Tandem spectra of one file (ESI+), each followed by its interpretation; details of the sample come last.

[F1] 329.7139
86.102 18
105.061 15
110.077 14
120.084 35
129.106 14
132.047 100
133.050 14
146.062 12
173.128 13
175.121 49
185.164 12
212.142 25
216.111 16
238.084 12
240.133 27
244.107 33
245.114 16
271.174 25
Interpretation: Not annotated. RT 182 s.

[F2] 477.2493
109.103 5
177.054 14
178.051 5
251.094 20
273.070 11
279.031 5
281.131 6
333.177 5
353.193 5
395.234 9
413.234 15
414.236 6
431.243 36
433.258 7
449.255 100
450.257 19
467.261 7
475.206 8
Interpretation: Losses from the precursor: CH2O2 + H2O to 413.234. By mass alone: 109.103 C8H13+. RT 335 s.

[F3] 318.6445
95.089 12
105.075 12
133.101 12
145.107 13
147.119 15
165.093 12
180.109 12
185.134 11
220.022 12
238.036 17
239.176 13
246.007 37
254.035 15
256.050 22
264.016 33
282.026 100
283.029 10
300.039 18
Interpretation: Unknown. RT 360 s.

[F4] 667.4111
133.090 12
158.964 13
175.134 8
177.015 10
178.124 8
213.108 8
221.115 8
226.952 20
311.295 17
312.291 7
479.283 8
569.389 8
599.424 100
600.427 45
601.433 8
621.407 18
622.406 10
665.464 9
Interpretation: Losses from the precursor: CH2O2 to 621.407. RT 571 s.

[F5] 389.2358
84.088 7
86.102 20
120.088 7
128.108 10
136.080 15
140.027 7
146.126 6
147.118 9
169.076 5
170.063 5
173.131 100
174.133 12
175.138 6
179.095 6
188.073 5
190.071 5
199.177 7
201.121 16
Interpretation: By mass alone: 147.118 C11H15+, 128.108 C7H14NO+. RT 195 s.

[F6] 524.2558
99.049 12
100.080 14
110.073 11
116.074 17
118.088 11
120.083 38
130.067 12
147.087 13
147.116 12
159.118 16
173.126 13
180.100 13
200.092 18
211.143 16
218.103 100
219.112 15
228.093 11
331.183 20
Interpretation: By mass alone: 118.088 C5H12NO2+. RT 230 s.

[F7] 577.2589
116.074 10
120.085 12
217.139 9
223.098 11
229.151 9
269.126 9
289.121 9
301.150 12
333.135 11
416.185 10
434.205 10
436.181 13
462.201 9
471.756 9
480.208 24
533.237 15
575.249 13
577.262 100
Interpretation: Ion C29H38N4NaO7+, likely [M+Na]+ of C29H38N4O7; structure open. This ion alone may not settle the call. Confidence 0.70. RT 291 s.
Fragment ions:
- 577.262 C29H38N4NaO7+ precursor
- 480.208 C24H31N3NaO6+ (C5H7NO lost)
- 436.181 C28H24N2O3+•
- 434.205 C23H29N3NaO4+
- 229.151 C9H22N2NaO3+

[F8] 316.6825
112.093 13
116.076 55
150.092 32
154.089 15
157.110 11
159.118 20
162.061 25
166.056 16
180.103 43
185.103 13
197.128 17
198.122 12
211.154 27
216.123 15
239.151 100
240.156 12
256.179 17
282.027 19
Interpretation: Not annotated. RT 172 s.

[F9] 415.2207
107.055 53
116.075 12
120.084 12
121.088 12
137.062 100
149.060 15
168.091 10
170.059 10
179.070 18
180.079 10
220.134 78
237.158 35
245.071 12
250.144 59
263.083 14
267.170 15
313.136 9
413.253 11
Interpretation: Ion C23H31N2O5+, likely [M+H]+ of C23H30N2O5; structure open. Likely class: Phenols. Confidence 0.92. RT 233 s.
Fragment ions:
- 313.136 C21H17N2O+
- 267.170 C14H23N2O3+
- 250.144 C14H20NO3+
- 237.158 C13H21N2O2+
- 220.134 C13H18NO2+
- 179.070 C10H11O3+
- 170.059 C11H8NO+
- 149.060 C9H9O2+
- 121.088 C8H11N+•
Chance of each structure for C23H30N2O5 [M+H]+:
- COc1cc(CCC(=O)NCCCCNC(=O)CCc2ccc(O)cc2)ccc1O (in silico) 0.22
- other 0.78

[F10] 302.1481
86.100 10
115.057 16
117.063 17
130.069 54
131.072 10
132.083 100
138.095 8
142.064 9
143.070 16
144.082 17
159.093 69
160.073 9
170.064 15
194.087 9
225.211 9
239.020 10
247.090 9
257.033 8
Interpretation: Ion C16H20N3O3+, likely [M+H]+ of C16H19N3O3; structure open. Some main peaks are unassigned, so the spectrum may be mixed. RT 198 s.

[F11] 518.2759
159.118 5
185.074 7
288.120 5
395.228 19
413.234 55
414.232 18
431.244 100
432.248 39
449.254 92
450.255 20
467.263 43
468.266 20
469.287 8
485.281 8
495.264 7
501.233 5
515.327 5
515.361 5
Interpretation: By mass alone: 159.118 C12H15+. Candidate ion formulas, none certain: C25H44NO8S+ (83% of fragment height). RT 350 s.

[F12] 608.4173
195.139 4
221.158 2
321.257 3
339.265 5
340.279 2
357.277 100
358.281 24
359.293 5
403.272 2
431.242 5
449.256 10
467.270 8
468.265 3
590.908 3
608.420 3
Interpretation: Candidate ion formulas, none certain: C31H64NO6P2+ (91% of fragment height). RT 373 s.

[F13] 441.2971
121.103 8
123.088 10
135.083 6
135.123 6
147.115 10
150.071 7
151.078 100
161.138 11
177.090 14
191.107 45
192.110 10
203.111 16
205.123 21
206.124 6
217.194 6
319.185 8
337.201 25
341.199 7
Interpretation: Ion formula probably C28H41O4+. Some main peaks are unassigned, so the spectrum may be mixed. RT 482 s.

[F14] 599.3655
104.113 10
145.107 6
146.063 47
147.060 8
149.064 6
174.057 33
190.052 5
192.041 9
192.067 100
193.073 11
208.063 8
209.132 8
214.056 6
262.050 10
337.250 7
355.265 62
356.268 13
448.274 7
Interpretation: Ion C34H51N2O7+, likely [M+NH4]+ of C34H47NO7; structure open. Likely class: Steroids and steroid derivatives. A better scan would help confirm this. Confidence 0.91. RT 382 s.
Fragment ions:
- 355.265 C24H35O2+
- 337.250 C19H33N2O3+
- 209.132 C16H17+
- 192.067 C10H10NO3+
- 174.057 C10H8NO2+
Chance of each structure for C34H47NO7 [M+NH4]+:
- CC(CCC(=O)O)C1CCC2C3C(O)CC4CC(OC(=O)CC5C(=O)Nc6ccccc65)CCC4(C)C3CC(O)C12C (in silico) 0.13
- other 0.87

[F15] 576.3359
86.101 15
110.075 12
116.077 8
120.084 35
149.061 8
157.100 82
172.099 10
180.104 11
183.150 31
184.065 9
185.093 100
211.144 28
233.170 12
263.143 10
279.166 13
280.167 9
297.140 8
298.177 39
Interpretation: Ion formula probably C29H46N5O7+. Confidence 0.54. RT 251 s.
Fragment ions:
- 298.177 C14H24N3O4+
- 280.167 C14H22N3O3+
- 279.166 C10H23N4O5+
- 263.143 C19H19O+
- 211.144 C11H19N2O2+
- 185.093 C8H13N2O3+
- 183.150 C10H19N2O+

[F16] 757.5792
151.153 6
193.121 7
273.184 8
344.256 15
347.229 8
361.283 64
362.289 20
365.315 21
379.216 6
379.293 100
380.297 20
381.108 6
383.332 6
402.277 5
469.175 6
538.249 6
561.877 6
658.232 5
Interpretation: The ion at 379.293 would be the monomer if this is a proton-bound dimer. Candidate ion formulas, none certain: C42H82N2O7P+ (79% of fragment height). RT 308 s.

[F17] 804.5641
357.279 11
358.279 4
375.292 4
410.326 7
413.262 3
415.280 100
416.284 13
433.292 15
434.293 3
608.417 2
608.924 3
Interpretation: Ion formula probably C39H82NO15+. This spectrum alone may not be enough to confirm it. RT 373 s.

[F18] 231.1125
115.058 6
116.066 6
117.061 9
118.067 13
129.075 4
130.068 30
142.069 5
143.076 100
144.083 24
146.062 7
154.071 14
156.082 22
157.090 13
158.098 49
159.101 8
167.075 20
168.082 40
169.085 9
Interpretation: The ion is C13H15N2O2+. A better scan would help confirm this. Some main peaks are unassigned, so the spectrum may be mixed. RT 177 s.

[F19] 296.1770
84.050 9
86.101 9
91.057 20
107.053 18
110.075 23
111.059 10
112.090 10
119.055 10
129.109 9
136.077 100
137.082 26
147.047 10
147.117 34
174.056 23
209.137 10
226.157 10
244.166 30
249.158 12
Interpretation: By mass alone: 147.117 C11H15+, 136.077 C8H10NO+. RT 160 s.

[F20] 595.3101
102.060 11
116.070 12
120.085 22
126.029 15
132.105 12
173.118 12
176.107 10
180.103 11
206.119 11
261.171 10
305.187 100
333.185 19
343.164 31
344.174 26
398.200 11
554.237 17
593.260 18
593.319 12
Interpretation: By mass alone: 116.070 C5H10NO2+. RT 285 s.

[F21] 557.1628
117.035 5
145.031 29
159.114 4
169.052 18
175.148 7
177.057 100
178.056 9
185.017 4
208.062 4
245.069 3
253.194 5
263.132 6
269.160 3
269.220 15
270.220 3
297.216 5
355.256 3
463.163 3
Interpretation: Ion formula probably C28H29O12+. A better scan would help confirm this. Some main peaks are unassigned, so the spectrum may be mixed. RT 319 s.

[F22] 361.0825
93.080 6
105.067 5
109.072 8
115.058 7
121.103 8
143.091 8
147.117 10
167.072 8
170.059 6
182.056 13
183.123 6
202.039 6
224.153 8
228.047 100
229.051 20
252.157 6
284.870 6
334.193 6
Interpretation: Ion C17H17N2O5S+, likely [M+H]+ of C17H16N2O5S; structure open. A better scan would help confirm this. Confidence 0.74. RT 278 s.
Fragment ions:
- 228.047 C13H10NOS+
- 170.059 C11H8NO+
- 167.072 C9H11O3+
- 115.058 C6H11S+
- 105.067 C3H9N2O2+

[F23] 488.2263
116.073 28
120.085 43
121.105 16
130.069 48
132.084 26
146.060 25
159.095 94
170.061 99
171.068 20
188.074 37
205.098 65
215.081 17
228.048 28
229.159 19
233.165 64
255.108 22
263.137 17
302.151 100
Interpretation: [M+H]+ of C27H29N5O4; a weak lead is NC(Cc1c[nH]c2ccccc12)C(=O)N1CCCC1C(=O)NC(Cc1c[nH]c2ccccc12)C(=O)O or something close to it. Confidence 0.70. RT 255 s.
Fragment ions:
- 302.151 C16H20N3O3+
- 263.137 C12H17N5O2+•
- 255.108 C10H15N4O4+
- 233.165 C14H21N2O+
- 229.159 C16H21O+
- 215.081 C12H11N2O2+
- 205.098 C11H13N2O2+
- 171.068 C9H7N4+
- 170.061 C11H8NO+
- 146.060 C9H8NO+
Chance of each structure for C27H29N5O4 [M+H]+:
- NC(Cc1c[nH]c2ccccc12)C(=O)N1CCCC1C(=O)NC(Cc1c[nH]c2ccccc12)C(=O)O 0.70
- NC(Cc1c[nH]c2ccccc12)C(=O)NC(Cc1c[nH]c2ccccc12)C(=O)N1CCCC1C(=O)O 0.07
- other 0.23

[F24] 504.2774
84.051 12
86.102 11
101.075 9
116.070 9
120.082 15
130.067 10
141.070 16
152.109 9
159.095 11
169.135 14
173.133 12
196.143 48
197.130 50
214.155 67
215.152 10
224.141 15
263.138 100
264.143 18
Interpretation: Ion formula probably C25H38N5O6+. A better scan would help confirm this. Confidence 0.78. RT 230 s.
Fragment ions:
- 214.155 C10H20N3O2+
- 197.130 C10H17N2O2+
- 173.133 C13H17+
- 169.135 C9H17N2O+
- 141.070 C11H9+
- 120.082 C8H10N+
- 116.070 C5H10NO2+

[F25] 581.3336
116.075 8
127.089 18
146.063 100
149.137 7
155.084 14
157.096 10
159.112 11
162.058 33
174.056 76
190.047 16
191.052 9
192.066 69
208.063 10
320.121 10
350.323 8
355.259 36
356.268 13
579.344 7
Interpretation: No confident match or formula. RT 364 s.

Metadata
Sample origin: Mus musculus
MS platform: maXis 4G
Study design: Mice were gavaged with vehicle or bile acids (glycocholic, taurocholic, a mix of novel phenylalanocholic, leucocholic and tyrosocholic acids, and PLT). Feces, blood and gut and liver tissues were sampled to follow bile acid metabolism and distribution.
Time: time point 3
Treatment: vehicle
Material: feces
Extract: methanol-water (7:3)
Project: Bile acids gavage experiment
